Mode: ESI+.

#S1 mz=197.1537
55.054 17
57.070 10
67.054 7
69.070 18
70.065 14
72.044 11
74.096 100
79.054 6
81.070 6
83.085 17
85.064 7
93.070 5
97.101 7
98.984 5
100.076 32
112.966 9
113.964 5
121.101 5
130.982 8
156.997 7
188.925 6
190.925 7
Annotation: Fragments with one fitting formula: 121.101 C9H13+, 97.101 C7H13+, 93.070 C7H9+, 85.064 C5H9O+, 83.085 C6H11+, 81.070 C6H9+, 79.054 C6H7+, 74.096 C4H12N+, 69.070 C5H9+, 67.054 C5H7+, 57.070 C4H9+, 55.054 C4H7+. No confident formula. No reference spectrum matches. Retention time: 1.0 min.

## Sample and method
Source: Mus musculus
Instrument: Q Exactive
Study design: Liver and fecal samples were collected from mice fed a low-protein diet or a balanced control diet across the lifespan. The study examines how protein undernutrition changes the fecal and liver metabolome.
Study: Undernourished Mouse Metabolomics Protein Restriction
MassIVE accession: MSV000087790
